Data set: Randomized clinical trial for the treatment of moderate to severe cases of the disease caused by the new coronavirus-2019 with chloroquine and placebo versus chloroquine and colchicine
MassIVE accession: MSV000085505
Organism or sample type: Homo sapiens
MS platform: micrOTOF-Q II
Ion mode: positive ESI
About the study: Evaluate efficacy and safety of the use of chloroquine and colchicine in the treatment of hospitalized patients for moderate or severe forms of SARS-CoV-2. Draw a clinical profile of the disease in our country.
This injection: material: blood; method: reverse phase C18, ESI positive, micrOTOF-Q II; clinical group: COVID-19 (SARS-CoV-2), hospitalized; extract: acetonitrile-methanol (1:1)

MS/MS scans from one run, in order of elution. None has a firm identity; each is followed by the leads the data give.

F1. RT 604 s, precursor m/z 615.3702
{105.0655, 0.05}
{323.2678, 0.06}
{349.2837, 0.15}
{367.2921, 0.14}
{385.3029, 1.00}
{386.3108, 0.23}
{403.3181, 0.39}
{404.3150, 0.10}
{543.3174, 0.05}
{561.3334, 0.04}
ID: Ion formula C32H55O11+; adduct and structure open. This scan alone may not settle the call.

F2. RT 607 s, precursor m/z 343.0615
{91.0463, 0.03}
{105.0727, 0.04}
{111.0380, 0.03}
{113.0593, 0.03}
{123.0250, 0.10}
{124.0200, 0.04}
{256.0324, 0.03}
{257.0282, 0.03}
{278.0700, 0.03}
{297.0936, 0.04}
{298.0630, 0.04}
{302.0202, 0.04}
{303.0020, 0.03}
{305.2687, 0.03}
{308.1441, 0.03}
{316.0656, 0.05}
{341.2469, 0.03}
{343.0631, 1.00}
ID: Not annotated.

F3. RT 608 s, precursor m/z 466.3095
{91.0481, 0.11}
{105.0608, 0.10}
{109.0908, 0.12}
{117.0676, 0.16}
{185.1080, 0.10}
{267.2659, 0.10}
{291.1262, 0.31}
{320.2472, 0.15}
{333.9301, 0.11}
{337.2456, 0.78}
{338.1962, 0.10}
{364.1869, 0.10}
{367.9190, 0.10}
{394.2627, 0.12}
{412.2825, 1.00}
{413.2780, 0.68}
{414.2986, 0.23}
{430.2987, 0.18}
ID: Likely formula C26H43NO6 ([M+H]+, ion C26H44NO6+). This scan alone may not settle the call.
Possible structures for C26H43NO6 [M+H]+ (probability): glycocholic acid, CC(CCC(=O)NCC(=O)O)C1CCC2C3C(O)CC4CC(O)CCC4(C)C3CC(O)C12C: 0.06; glycohyocholic acid, CC(CCC(=O)NCC(=O)O)C1CCC2C3C(O)C(O)C4CC(O)CCC4(C)C3CCC12C: 0.05; CC(CCC(=O)NCC(=O)O)C1CCC2C3(O)CCC4CC(O)CCC4(C)C3CC(O)C12C: 0.05; other: 0.84
Assigned peaks: m/z 267.2659 C18H35O+; m/z 338.1962 C18H28NO5+; m/z 412.2825 C26H38NO3+ loss of 3 H2O
